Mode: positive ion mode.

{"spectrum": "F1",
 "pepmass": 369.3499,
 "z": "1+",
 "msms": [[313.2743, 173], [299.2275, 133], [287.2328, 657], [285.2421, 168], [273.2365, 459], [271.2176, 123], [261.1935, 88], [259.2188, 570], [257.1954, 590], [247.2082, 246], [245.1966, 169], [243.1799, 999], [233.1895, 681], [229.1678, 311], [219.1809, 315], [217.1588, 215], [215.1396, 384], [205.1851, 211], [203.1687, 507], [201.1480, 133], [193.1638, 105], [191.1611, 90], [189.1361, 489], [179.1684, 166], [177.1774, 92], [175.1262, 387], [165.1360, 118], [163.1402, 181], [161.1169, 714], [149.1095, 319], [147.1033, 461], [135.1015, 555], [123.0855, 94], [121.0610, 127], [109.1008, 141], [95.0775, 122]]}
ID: Composition C27H45+; not identified further. A better scan would help confirm this. Some main peaks are unassigned, so the spectrum may be mixed. tR 1706 s.

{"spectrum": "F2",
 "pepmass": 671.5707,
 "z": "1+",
 "msms": [[671.5731, 907, "C45H76NaO2+ precursor"], [369.3511, 154, "C27H45+"], [304.2325, 77], [303.2289, 999, "C18H32NaO2+"], [175.1479, 25], [161.1322, 52, "C12H17+"], [149.1322, 28], [147.1167, 48, "C11H15+"], [135.1166, 27], [109.1008, 23], [95.0850, 22]]}
ID: A weak lead: CE 18:2, C45H76O2, [M+Na]+. tR 1707 s.

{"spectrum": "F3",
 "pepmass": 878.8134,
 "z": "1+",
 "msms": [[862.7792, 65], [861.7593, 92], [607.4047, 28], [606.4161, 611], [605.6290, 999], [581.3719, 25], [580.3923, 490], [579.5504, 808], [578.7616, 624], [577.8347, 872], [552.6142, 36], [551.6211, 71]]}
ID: Tentative composition C55H108NO6+. tR 1708 s.

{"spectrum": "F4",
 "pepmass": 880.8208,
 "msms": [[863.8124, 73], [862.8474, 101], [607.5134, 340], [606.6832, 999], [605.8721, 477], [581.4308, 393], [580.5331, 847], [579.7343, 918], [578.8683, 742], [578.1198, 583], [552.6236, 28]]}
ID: Tentative composition C55H108NO6+. What was isolated is the M+2 isotope of that ion. tR 1711 s.

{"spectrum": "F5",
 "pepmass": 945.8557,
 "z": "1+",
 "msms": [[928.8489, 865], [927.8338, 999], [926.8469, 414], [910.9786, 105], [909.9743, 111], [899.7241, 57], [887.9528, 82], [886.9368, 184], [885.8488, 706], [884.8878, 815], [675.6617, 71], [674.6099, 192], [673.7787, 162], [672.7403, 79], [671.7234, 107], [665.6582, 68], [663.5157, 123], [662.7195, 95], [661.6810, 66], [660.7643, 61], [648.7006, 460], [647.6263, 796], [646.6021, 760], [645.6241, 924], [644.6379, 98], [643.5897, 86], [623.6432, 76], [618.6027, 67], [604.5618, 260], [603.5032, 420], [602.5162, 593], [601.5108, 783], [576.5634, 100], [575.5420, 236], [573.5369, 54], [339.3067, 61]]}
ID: Tentative composition C59H113N2O6+. Another ion of the same compound would help confirm this. tR 1711 s.

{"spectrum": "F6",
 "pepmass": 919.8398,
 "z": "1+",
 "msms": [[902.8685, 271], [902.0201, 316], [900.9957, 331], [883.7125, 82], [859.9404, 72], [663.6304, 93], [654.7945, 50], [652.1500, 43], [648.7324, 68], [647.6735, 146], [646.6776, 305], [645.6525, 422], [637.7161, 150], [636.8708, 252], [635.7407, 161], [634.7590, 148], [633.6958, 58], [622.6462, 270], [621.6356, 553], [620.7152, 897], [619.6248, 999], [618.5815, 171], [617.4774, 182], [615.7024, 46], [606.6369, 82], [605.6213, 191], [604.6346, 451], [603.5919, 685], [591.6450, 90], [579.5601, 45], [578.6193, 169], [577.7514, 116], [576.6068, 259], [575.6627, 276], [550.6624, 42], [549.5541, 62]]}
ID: Tentative composition C57H111N2O6+. A better scan would help confirm this. tR 1712 s.

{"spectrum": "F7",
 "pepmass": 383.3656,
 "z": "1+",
 "msms": [[383.3658, 999, "C28H47+ precursor"], [301.2885, 40, "C22H37+ (loss of C6H10)"], [287.2727, 30, "C21H35+ (loss of C7H12)"], [273.2573, 51, "C20H33+ (loss of C8H14)"], [261.2574, 24, "C19H33+ (loss of C9H14)"], [259.2416, 14, "C19H31+ (loss of C9H16)"], [257.2257, 53, "C19H29+ (loss of C9H18)"], [247.2417, 37, "C18H31+ (loss of C10H16)"], [243.2105, 60, "C18H27+ (loss of C10H20)"], [233.2263, 18, "C17H29+ (loss of C11H18)"], [229.1948, 31, "C17H25+ (loss of C11H22)"], [219.2104, 15, "C16H27+ (loss of C12H20)"], [217.1948, 26, "C16H25+ (loss of C12H22)"], [215.1791, 51, "C16H23+ (loss of C12H24)"], [203.1792, 49, "C15H23+ (loss of C13H24)"], [201.1636, 23, "C15H21+ (loss of C13H26)"], [189.1636, 49, "C14H21+ (loss of C14H26)"], [177.1636, 16, "C13H21+"], [175.1478, 66, "C13H19+"], [165.1635, 16, "C12H21+"], [163.1478, 38, "C12H19+"], [161.1322, 137, "C12H17+"], [151.1479, 16, "C11H19+"], [149.1322, 61, "C11H17+"], [147.1166, 131, "C11H15+"], [137.1323, 21, "C10H17+"], [135.1167, 105, "C10H15+"], [133.1010, 22, "C10H13+"], [123.1167, 35, "C9H15+"], [121.1010, 30, "C9H13+"], [119.0852, 13, "C9H11+"], [111.1165, 16, "C8H15+"], [109.1009, 62, "C8H13+"], [107.0851, 17, "C8H11+"], [97.1008, 22, "C7H13+"], [95.0851, 45, "C7H11+"]]}
ID: Composition C28H47+; not identified further. tR 1717 s.
Possible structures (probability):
  Campesterol, CC(C)C(C)CCC(C)C1CCC2C3CC=C4CC(O)CCC4(C)C3CCC12C as [M+H-H2O]+, p=0.30
  6alpha-hydroxycampestanol, CC(C)C(C)CCC(C)C1CCC2C3CC(O)C4CC(O)CCC4(C)C3CCC12C as [M+H-2H2O]+, p=0.04
  other, p=0.66

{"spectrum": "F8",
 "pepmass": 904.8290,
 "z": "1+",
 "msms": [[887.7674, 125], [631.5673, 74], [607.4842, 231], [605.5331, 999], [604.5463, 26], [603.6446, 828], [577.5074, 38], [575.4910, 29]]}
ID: Tentative composition C57H110NO6+. tR 1718 s.

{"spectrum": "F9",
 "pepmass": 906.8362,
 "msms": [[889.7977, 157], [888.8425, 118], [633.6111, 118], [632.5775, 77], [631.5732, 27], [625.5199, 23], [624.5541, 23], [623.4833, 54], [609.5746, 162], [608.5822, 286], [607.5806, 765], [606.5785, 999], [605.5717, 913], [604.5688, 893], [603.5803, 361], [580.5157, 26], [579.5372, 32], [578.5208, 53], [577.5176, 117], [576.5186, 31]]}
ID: Composition C57H110NO6+; not identified further. What was isolated is the M+2 isotope of that ion. tR 1719 s.

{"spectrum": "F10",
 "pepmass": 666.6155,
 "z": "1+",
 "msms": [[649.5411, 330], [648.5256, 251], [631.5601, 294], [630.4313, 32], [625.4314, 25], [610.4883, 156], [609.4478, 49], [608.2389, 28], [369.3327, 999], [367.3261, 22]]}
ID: Tentative composition C45H80NO2+. A better scan would help confirm this. Some main peaks are unassigned, so the spectrum may be mixed. tR 1724 s.

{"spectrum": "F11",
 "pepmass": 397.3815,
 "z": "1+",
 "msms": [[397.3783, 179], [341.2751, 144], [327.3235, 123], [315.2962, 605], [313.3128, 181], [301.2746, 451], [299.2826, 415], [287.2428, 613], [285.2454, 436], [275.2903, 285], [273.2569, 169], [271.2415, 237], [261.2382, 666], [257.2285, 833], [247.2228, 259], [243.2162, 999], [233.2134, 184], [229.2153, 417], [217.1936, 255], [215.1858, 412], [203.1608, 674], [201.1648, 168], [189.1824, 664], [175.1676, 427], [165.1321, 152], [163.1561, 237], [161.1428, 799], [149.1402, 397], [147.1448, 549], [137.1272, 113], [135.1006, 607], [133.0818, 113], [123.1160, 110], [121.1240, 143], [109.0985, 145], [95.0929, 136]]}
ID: Tentative composition C29H49+. A better scan would help confirm this. Some main peaks are unassigned, so the spectrum may be mixed. tR 1728 s.

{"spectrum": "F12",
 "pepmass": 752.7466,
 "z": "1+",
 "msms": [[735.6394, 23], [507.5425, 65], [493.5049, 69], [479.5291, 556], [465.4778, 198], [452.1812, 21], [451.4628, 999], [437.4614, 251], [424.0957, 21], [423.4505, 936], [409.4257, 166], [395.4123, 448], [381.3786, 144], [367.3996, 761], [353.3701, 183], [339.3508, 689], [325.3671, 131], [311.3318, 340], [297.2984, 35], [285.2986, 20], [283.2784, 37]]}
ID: Tentative composition C48H98NO4+. A better scan would help confirm this. tR 1733 s.

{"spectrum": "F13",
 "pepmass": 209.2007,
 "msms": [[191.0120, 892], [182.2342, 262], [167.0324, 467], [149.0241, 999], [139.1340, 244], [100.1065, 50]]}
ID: Composition C13H25N2+; not identified further. A better scan would help confirm this. Some main peaks are unassigned, so the spectrum may be mixed. tR 1735 s.

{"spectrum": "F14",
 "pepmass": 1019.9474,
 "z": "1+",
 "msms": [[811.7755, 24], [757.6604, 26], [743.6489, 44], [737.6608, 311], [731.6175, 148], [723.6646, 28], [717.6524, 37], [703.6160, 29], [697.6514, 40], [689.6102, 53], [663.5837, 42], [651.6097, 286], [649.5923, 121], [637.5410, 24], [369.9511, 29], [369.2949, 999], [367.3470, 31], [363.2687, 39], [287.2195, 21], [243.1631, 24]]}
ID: Tentative composition C72H123O2+. A better scan would help confirm this. Some main peaks are unassigned, so the spectrum may be mixed. tR 1741 s.

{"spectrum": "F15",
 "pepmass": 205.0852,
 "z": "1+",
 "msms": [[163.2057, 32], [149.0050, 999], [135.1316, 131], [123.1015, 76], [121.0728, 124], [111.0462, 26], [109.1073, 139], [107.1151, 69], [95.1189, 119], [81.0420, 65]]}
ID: Composition C12H13O3+; not identified further. A better scan would help confirm this. Some main peaks are unassigned, so the spectrum may be mixed. tR 1743 s.

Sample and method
Organism: Homo sapiens
Method: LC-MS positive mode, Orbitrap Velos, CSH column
Extract: modified Folch chloroform/methanol
Material: plasma
Project: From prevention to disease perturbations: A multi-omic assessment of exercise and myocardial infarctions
